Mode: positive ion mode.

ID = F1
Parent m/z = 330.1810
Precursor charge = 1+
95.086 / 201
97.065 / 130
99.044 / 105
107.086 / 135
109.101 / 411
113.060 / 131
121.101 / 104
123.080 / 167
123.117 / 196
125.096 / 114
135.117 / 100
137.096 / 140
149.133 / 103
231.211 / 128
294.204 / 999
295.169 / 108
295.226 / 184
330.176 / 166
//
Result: Neutral losses: HCl to 294.204. Fragments with one fitting formula: 149.133 C11H17+, 137.096 C9H13O+, 135.117 C10H15+, 125.096 C8H13O+, 123.117 C9H15+, 121.101 C9H13+, 113.060 C6H9O2+, 109.101 C8H13+, 107.086 C8H11+, 99.044 C5H7O2+, 97.065 C6H9O+, 95.086 C7H11+. Formula: undetermined. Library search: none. tR 9.7 min.

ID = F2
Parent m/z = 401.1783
80.948 / 264
109.064 / 71 = C7H9O+
121.063 / 194 = C6H10NaO+
123.042 / 999 = C5H8NaO2+
123.080 / 126
125.022 / 70 = C4H6NaO3+
137.057 / 522 = C6H10NaO2+
139.074 / 78 = C6H12NaO2+
177.090 / 108 = C9H14NaO2+
179.068 / 169 = C8H12NaO3+
181.084 / 79 = C8H14NaO3+
193.085 / 69 = C9H14NaO3+
197.079 / 385 = C8H14NaO4+
211.094 / 366 = C9H16NaO4+
237.111 / 74
253.107 / 80
271.116 / 255 = C11H20NaO6+
327.143 / 99 = C16H23O7+ (CH7NaO2 lost)
//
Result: Ion C17H30NaO9+, likely [M+Na]+ of C17H30O9; structure open. Estimated probability 0.85. tR 9.4 min.

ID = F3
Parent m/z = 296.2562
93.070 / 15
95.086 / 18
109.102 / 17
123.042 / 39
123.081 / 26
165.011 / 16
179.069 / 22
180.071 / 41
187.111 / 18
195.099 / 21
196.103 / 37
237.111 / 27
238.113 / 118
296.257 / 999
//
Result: Fragments with one fitting formula: 95.086 C7H11+, 93.070 C7H9+. Formula: undetermined. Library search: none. tR 8.7 min.

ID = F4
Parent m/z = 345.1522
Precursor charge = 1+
80.948 / 51
82.945 / 56
89.060 / 104 = C4H9O2+
90.977 / 60
97.065 / 106 = C6H9O+
99.044 / 107 = C5H7O2+
101.060 / 73 = C5H9O2+
113.060 / 47 = C6H9O2+
123.042 / 999 = C5H8NaO2+
123.080 / 81
137.057 / 575 = C6H10NaO2+
165.052 / 64 = C7H10NaO3+
179.068 / 180 = C8H12NaO3+
197.078 / 676 = C8H14NaO4+
197.115 / 62 = C9H18NaO3+
211.094 / 59 = C9H16NaO4+
271.116 / 440 = C11H20NaO6+ (C3H6O2 lost)
345.153 / 804 = C14H26NaO8+ (precursor)
//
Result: Ion C14H26NaO8+, likely [M+Na]+ of C14H26O8; structure open. Estimated probability 0.74. tR 11.9 min.

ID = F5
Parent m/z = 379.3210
83.086 / 147 = C6H11+
95.086 / 275 = C7H11+
97.065 / 182 = C6H9O+
97.101 / 157 = C7H13+
99.044 / 178 = C5H7O2+
109.101 / 463 = C8H13+
111.080 / 137 = C7H11O+
111.117 / 132 = C8H15+
121.101 / 200 = C9H13+
123.042 / 201
123.080 / 144
123.117 / 358 = C9H15+
137.096 / 151 = C9H13O+
163.148 / 143 = C12H19+
193.084 / 167
233.115 / 131
321.132 / 494
379.321 / 999 = C24H43O3+ (precursor)
//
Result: Best ion formula, uncertain: C24H43O3+. Estimated probability 0.82. tR 11.1 min.

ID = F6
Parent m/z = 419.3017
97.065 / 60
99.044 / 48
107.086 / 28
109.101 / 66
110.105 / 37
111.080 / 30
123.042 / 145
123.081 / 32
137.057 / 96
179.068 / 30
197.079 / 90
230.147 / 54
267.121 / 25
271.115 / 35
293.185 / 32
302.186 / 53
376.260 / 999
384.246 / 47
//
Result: Fragments with one fitting formula: 109.101 C8H13+, 97.065 C6H9O+. Formula: undetermined. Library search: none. tR 9.5 min.

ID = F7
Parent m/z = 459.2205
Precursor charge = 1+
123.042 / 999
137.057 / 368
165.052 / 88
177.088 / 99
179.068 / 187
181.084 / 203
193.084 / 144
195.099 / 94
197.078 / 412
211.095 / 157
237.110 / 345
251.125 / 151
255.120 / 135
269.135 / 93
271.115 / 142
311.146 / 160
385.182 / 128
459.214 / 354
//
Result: Likely magnesium adduct ion: MgC16H38N3O8Cl+. Estimated probability 0.57. tR 12.0 min.

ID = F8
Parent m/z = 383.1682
80.948 / 130
121.063 / 263 = C6H10NaO+
123.042 / 999 = C5H8NaO2+
125.021 / 188 = C4H6NaO3+
137.058 / 540 = C6H10NaO2+
179.068 / 233 = C8H12NaO3+
181.065 / 539 = C13H9O+
193.084 / 203 = C9H14NaO3+
195.099 / 231 = C9H16NaO3+
197.079 / 132 = C8H14NaO4+
209.078 / 150 = C9H14NaO4+
211.094 / 113 = C9H16NaO4+
237.110 / 260 = C11H18NaO4+
253.105 / 322 = C11H18NaO5+
267.121 / 139 = C12H20NaO5+
295.151 / 287
347.182 / 226
383.163 / 207
//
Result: Ion C17H28NaO8+, likely [M+Na]+ of C17H28O8; structure open. Estimated probability 0.80. tR 8.5 min.

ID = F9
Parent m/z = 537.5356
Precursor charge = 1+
97.065 / 10
123.042 / 24
137.057 / 14
281.295 / 319 = C18H37N2+
282.279 / 999 = C18H36NO+
299.306 / 223 = C18H39N2O+
537.534 / 76 = C34H69N2O2+ (precursor)
//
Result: [M+H]+ of C34H68N2O2; probably N-[2-(hexadecanoylamino)ethyl]hexadecanamide, CCCCCCCCCCCCCCCC(=O)NCCNC(=O)CCCCCCCCCCCCCCC or a near isomer. Estimated probability 0.73. tR 11.1 min.
Ranked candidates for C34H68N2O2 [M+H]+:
  N-[2-(hexadecanoylamino)ethyl]hexadecanamide, CCCCCCCCCCCCCCCC(=O)NCCNC(=O)CCCCCCCCCCCCCCC, p=73%
  2-hexyl-N-[2-(2-hexyldecanoylamino)ethyl]decanamide, CCCCCCCCC(CCCCCC)C(=O)NCCNC(=O)C(CCCCCC)CCCCCCCC, p=4%
  something else, p=23%

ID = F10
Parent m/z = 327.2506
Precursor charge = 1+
95.086 / 12 = C7H11+
109.101 / 11 = C8H13+
121.062 / 32
123.042 / 107
123.080 / 14
125.021 / 32
137.057 / 100
139.073 / 14 = C6H12NaO2+
164.081 / 9
179.068 / 14
181.084 / 17
191.029 / 9
195.099 / 12
197.078 / 94
237.110 / 17
253.105 / 27
310.310 / 21
327.251 / 999 = C17H36NaO4+ (precursor)
//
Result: Ion C17H36NaO4+, likely [M+Na]+ of C17H36O4; structure open. Another ion of the same compound would help confirm this. Estimated probability 0.79. tR 10.7 min.

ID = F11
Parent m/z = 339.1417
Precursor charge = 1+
80.948 / 109
82.945 / 107
119.085 / 84 = C9H11+
121.063 / 132 = C6H10NaO+
123.042 / 470 = C5H8NaO2+
123.080 / 185
125.021 / 127 = C4H6NaO3+
137.057 / 492 = C6H10NaO2+
193.084 / 127 = C9H14NaO3+
195.100 / 95
205.084 / 90 = C10H14NaO3+
209.079 / 999 = C9H14NaO4+
223.094 / 107 = C10H16NaO4+
235.130 / 127 = C12H20NaO3+
265.105 / 188 = C12H18NaO5+ (C3H6O2 lost)
279.121 / 74 = C13H20NaO5+ (C2H4O2 lost)
324.151 / 109
339.143 / 674 = C15H24NaO7+ (precursor)
//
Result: Ion C15H24NaO7+, likely [M+Na]+ of C15H24O7; structure open. Estimated probability 0.88. tR 9.1 min.

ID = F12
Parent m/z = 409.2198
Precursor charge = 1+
123.042 / 682 = C5H8NaO2+
123.081 / 204
137.058 / 161 = C6H10NaO2+
177.088 / 178 = C9H14NaO2+
179.068 / 457 = C8H12NaO3+
179.105 / 195 = C9H16NaO2+
181.084 / 175 = C8H14NaO3+
193.084 / 187 = C9H14NaO3+
195.099 / 165 = C9H16NaO3+
209.079 / 109 = C9H14NaO4+
221.115 / 133 = C11H18NaO3+
223.094 / 134 = C10H16NaO4+
237.110 / 814 = C11H18NaO4+
279.157 / 104 = C14H24NaO4+
291.157 / 154 = C15H24NaO4+
295.152 / 127 = C14H24NaO5+
351.180 / 261
409.222 / 999 = C20H34NaO7+ (precursor)
//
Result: Ion C20H34NaO7+, likely [M+Na]+ of C20H34O7; structure open. Estimated probability 0.89. tR 10.3 min.

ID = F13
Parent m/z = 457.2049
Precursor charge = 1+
121.063 / 240 = C6H10NaO+
123.042 / 999 = C5H8NaO2+
123.081 / 96
137.057 / 820 = C6H10NaO2+
165.053 / 109 = C7H10NaO3+
179.068 / 155 = C8H12NaO3+
181.084 / 142 = C8H14NaO3+
193.084 / 177 = C9H14NaO3+
195.100 / 135 = C9H16NaO3+
197.078 / 226 = C8H14NaO4+
209.079 / 101 = C9H14NaO4+
211.095 / 105 = C9H16NaO4+
235.131 / 86 = C12H20NaO3+
237.110 / 178 = C11H18NaO4+
253.104 / 118 = C11H18NaO5+
267.122 / 161
295.152 / 103 = C14H24NaO5+
327.145 / 131 = C16H23O7+
//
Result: Ion C20H34NaO10+, likely [M+Na]+ of C20H34O10; structure open. Estimated probability 0.86. tR 10.8 min.

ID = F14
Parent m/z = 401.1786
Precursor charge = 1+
80.948 / 229
97.065 / 120 = C6H9O+
109.102 / 99 = C8H13+
121.063 / 152 = C6H10NaO+
123.042 / 999 = C5H8NaO2+
125.021 / 84 = C4H6NaO3+
137.057 / 574 = C6H10NaO2+
179.068 / 162 = C8H12NaO3+
181.084 / 76 = C8H14NaO3+
193.084 / 65 = C9H14NaO3+
195.100 / 90 = C9H16NaO3+
197.078 / 413 = C8H14NaO4+
206.894 / 87
211.095 / 211 = C9H16NaO4+
253.105 / 132 = C11H18NaO5+
271.116 / 271 = C11H20NaO6+
327.142 / 100 = C14H24NaO7+ (C3H6O2 lost)
360.151 / 72
//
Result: Ion C17H30NaO9+, likely [M+Na]+ of C17H30O9; structure open. Estimated probability 0.85. tR 10.3 min.

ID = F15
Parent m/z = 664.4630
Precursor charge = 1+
87.044 / 270 = C4H7O2+
89.060 / 999 = C4H9O2+
97.065 / 108 = C6H9O+
99.044 / 184 = C5H7O2+
113.060 / 111 = C6H9O2+
121.065 / 271 = C8H9O+
123.080 / 133
133.086 / 941 = C6H13O3+
147.080 / 197 = C10H11O+
149.097 / 173 = C10H13O+
165.091 / 192 = C10H13O2+
177.113 / 284 = C8H17O4+
233.190 / 429 = C16H25O+
277.217 / 554 = C18H29O2+
321.242 / 114 = C20H33O3+
496.269 / 135
647.442 / 132
664.460 / 130 = C34H66NO11+ (precursor)
//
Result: Ion C34H66NO11+, likely [M+NH4]+ of C34H62O11; structure open. Estimated probability 0.76. tR 10.4 min.
Ranked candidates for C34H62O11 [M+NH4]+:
  Oxtoxynol-10, CC(C)(C)CC(C)(C)c1ccc(OCCOCCOCCOCCOCCOCCOCCOCCOCCOCCO)cc1, p=28%
  CCCCCCCCc1ccc(OCCOCCOCCOCCOCCOCCOCCOCCOCCOCCO)cc1, p=10%
  something else, p=62%

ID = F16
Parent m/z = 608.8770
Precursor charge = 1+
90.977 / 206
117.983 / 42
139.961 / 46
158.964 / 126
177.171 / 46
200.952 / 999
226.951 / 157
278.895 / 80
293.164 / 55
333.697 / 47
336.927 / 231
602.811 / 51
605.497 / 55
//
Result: Reads as inorganic or metal-containing ion. Estimated probability 0.80. tR 13.1 min.

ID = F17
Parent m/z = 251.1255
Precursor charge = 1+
109.065 / 18
109.101 / 25
121.101 / 20
123.081 / 71
125.060 / 16
145.101 / 22
147.117 / 22
163.110 / 22
167.107 / 21
173.132 / 28
191.106 / 35 = C12H15O2+ (H5NaO2 lost)
191.143 / 29
193.084 / 876 = C9H14NaO3+ (C3H6O lost)
205.122 / 26
219.138 / 48
233.115 / 23
233.154 / 24
251.126 / 999 = C12H20NaO4+ (precursor)
//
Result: Ion C12H20NaO4+, likely [M+Na]+ of C12H20O4; structure open. Estimated probability 0.70. tR 9.6 min.

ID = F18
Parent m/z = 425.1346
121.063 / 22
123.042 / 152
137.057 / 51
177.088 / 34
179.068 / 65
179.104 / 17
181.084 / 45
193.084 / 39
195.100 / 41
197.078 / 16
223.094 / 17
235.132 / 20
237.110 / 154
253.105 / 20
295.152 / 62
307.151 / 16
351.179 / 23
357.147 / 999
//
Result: Ranked ion formulas (unconfirmed): C19H27ClNaO7+, score 0.10. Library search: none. tR 10.5 min.

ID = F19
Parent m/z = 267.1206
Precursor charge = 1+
80.948 / 57
109.065 / 71 = C7H9O+
113.060 / 49 = C6H9O2+
121.101 / 50 = C9H13+
123.042 / 88 = C5H8NaO2+
123.080 / 112
137.058 / 92 = C6H10NaO2+
169.086 / 80 = C9H13O3+ (C3H7NaO2 lost)
179.068 / 70 = C8H12NaO3+ (C4H8O2 lost)
179.105 / 129 = C9H16NaO2+ (C3H4O3 lost)
182.069 / 146
183.072 / 135
189.055 / 81
193.084 / 145 = C9H14NaO3+ (C3H6O2 lost)
209.078 / 310 = C9H14NaO4+ (C3H6O lost)
209.117 / 49 = C12H17O3+ (H3NaO2 lost)
249.148 / 67
267.121 / 999 = C12H20NaO5+ (precursor)
//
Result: Ion C12H20NaO5+, likely [M+Na]+ of C12H20O5; structure open. Estimated probability 0.81. tR 8.3 min.

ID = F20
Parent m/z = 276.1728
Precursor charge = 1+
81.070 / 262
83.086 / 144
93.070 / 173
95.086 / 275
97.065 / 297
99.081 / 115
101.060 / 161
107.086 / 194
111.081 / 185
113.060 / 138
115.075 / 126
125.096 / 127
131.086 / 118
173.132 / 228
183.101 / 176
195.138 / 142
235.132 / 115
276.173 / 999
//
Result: Fragments with one fitting formula: 173.132 C13H17+, 131.086 C10H11+, 125.096 C8H13O+, 115.075 C6H11O2+, 113.060 C6H9O2+, 111.081 C7H11O+, 107.086 C8H11+, 101.060 C5H9O2+, 99.081 C6H11O+, 97.065 C6H9O+, 95.086 C7H11+, 93.070 C7H9+, 83.086 C6H11+, 81.070 C6H9+. Formula: undetermined. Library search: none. tR 9.7 min.

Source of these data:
Source given for the study: environmental samples
MS platform: Q Exactive
Preparation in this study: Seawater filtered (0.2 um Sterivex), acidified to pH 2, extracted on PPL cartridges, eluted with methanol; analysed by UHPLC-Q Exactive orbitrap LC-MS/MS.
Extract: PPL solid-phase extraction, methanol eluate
Time: initial
Setting: dark incubation experiment
Material: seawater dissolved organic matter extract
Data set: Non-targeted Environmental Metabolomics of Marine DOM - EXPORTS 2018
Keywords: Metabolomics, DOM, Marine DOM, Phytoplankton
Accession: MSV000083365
